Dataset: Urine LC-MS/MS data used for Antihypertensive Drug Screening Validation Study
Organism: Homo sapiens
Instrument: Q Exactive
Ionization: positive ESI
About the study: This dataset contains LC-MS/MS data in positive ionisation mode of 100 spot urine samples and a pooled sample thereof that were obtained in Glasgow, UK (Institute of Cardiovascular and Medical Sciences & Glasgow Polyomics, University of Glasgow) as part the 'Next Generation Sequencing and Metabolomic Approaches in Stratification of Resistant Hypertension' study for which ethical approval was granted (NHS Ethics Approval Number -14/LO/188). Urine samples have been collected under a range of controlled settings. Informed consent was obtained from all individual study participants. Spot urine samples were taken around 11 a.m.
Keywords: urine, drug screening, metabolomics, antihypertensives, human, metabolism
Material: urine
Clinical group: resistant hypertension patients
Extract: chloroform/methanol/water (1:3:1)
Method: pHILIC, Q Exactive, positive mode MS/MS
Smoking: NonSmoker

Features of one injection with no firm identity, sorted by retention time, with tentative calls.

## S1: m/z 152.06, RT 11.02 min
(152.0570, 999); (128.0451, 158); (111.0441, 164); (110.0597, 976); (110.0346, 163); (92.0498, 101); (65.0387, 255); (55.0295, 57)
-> Small ions: 111.0441 C6H7O2+, 92.0498 C6H6N+.

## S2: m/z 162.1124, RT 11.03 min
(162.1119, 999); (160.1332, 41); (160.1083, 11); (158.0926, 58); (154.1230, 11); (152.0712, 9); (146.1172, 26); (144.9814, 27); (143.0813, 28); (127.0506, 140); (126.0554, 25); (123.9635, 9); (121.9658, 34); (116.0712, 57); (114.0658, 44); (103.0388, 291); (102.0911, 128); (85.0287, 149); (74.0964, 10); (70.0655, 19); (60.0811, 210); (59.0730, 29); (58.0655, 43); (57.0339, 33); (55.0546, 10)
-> Small ions: 146.1172 C7H16NO2+, 103.0388 C4H7O3+, 102.0911 C5H12NO+, 70.0655 C4H8N+, 60.0811 C3H10N+, 58.0655 C3H8N+, 57.0339 C3H5O+. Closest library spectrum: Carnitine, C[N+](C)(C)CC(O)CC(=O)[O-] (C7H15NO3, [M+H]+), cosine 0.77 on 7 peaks; too weak to name it.

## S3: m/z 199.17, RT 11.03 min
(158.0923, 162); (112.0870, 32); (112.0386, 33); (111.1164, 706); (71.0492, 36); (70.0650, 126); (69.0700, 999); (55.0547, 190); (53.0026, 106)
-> Small ions: 69.0700 C5H9+, 55.0547 C4H7+.

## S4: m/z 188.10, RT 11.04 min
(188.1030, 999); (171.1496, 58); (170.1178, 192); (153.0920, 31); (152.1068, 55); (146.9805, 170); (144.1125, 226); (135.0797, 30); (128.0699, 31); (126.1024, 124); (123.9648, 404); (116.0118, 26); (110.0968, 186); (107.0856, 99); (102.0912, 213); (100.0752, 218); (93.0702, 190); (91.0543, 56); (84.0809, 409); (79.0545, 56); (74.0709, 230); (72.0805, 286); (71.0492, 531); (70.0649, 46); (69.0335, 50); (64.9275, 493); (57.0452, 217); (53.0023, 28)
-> Small ions: 110.0968 C7H12N+, 74.0709 C2H8N3+.

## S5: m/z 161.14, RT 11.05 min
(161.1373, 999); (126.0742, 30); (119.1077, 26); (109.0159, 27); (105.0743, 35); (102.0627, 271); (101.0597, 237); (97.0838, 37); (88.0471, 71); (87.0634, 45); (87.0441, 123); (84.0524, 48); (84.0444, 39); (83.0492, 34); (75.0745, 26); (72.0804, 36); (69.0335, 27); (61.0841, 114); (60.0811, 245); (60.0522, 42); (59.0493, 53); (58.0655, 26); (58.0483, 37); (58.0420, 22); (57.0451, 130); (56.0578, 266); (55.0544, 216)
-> Small ions: 72.0804 C4H10N+, 60.0811 C3H10N+, 58.0655 C3H8N+, 57.0451 C2H5N2+.

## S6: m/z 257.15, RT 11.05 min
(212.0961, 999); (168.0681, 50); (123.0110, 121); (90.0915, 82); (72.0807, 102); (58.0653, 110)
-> Small ions: 90.0915 C4H12NO+, 72.0807 C4H10N+, 58.0653 C3H8N+.

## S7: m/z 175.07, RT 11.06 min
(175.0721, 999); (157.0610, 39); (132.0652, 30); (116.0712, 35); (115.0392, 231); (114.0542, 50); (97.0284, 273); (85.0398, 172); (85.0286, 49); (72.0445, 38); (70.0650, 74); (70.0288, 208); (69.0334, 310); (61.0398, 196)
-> Small ions: 157.0610 C6H9N2O3+, 132.0652 C5H10NO3+, 116.0712 C5H10NO2+, 115.0392 C5H7O3+, 97.0284 C5H5O2+, 85.0398 C3H5N2O+, 85.0286 C4H5O2+, 72.0445 C3H6NO+, 70.0650 C4H8N+, 70.0288 C3H4NO+, 69.0334 C4H5O+. Possible markers: 70.0650 (proline immonium).

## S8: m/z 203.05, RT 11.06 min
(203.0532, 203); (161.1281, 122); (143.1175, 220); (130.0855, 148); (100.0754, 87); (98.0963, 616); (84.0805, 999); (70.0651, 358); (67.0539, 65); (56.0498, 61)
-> Small ions: 100.0754 C5H10NO+, 84.0805 C5H10N+, 70.0651 C4H8N+, 67.0539 C5H7+, 56.0498 C3H6N+. Possible markers: 84.0805 (lysine or pipecolate immonium), 70.0651 (proline immonium).

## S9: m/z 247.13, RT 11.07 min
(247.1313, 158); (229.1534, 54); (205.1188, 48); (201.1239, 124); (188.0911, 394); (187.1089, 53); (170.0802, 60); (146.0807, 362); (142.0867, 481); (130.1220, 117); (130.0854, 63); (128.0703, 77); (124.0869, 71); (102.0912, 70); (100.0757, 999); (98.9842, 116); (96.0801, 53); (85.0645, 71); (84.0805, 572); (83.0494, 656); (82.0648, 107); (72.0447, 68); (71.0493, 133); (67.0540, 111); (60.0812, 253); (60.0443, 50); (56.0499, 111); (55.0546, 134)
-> Small ions: 142.0867 C7H12NO2+, 128.0703 C6H10NO2+, 124.0869 C6H10N3+, 102.0912 C5H12NO+, 100.0757 C5H10NO+, 85.0645 C5H9O+, 84.0805 C5H10N+, 83.0494 C5H7O+, 82.0648 C5H8N+, 72.0447 C3H6NO+, 71.0493 C4H7O+, 67.0540 C5H7+, 60.0812 C3H10N+, 60.0443 C2H6NO+, 56.0499 C3H6N+, 55.0546 C4H7+. Possible markers: 84.0805 (lysine or pipecolate immonium).

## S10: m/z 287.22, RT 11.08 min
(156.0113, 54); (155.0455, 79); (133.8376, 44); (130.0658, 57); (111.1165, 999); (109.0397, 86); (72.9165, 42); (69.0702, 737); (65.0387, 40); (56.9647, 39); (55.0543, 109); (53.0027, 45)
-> Small ions: 111.1165 C8H15+, 69.0702 C5H9+, 55.0543 C4H7+.

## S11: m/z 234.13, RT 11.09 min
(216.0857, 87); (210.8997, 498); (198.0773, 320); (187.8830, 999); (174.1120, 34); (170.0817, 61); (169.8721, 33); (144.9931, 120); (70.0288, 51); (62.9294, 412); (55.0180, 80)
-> Reads as inorganic or metal-containing ion.

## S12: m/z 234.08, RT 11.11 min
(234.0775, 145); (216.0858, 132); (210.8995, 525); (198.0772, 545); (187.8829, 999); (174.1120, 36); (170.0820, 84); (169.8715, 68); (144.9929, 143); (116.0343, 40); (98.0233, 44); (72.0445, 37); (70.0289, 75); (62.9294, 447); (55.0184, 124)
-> Reads as inorganic or metal-containing ion.

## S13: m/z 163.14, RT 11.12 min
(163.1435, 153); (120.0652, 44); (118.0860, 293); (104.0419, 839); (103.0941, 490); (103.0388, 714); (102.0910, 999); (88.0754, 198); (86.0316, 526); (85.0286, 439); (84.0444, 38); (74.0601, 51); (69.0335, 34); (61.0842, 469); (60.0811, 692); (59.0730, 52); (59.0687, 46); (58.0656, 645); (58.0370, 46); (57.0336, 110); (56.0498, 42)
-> Unassigned.

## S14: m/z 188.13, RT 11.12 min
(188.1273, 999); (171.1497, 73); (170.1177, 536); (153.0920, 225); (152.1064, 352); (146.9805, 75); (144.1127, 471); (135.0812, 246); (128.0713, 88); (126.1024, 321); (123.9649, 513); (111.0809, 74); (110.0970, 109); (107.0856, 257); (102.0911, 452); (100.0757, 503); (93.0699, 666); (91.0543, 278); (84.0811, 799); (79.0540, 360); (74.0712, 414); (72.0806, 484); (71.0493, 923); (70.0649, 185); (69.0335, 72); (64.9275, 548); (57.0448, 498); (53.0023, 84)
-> Small ions: 170.1177 C9H16NO2+, 111.0809 C7H11O+, 110.0970 C7H12N+, 100.0757 C5H10NO+, 84.0811 C5H10N+, 71.0493 C4H7O+, 69.0335 C4H5O+. Possible markers: 84.0811 (lysine or pipecolate immonium).

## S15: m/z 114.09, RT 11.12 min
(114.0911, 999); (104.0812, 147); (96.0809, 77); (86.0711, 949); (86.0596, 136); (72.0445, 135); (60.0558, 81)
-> Small ions: 96.0809 C6H10N+, 86.0711 C3H8N3+, 86.0596 C4H8NO+, 72.0445 C3H6NO+.

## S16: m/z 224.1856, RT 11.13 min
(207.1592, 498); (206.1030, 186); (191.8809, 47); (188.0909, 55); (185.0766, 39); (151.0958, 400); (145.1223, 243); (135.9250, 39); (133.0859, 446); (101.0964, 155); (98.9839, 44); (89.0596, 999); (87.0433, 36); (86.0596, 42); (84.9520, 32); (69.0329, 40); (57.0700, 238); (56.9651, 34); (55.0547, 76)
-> No confident match or formula.

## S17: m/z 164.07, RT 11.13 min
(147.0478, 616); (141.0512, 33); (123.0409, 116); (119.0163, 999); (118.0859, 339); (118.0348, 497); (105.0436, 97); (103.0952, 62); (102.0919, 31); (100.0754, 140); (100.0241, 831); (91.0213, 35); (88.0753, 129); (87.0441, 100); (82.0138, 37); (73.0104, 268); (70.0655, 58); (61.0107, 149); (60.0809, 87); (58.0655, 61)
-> Small ions: 100.0754 C5H10NO+, 88.0753 C4H10NO+, 87.0441 C4H7O2+, 70.0655 C4H8N+, 60.0809 C3H10N+, 58.0655 C3H8N+.

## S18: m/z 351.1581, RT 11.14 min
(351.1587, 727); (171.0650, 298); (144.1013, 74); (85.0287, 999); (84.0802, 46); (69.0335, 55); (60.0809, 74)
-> Small ions: 171.0650 C8H11O4+, 85.0287 C4H5O2+, 69.0335 C4H5O+, 60.0809 C3H10N+. Possible markers: 85.0287 (the acylcarnitine marker).

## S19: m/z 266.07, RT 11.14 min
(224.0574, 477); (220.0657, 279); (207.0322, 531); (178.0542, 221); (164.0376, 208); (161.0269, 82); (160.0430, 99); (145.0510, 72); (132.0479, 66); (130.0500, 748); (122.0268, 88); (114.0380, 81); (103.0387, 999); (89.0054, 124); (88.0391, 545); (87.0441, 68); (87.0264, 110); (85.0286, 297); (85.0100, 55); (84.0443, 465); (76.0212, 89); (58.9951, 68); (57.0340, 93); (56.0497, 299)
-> Small ions: 145.0510 C7H5N4+, 130.0500 C5H8NO3+, 103.0387 C4H7O3+, 88.0391 C3H6NO2+, 87.0441 C4H7O2+, 85.0286 C4H5O2+, 84.0443 C4H6NO+, 56.0497 C3H6N+. Possible markers: 84.0443 (glutamate or glutamine fragment).
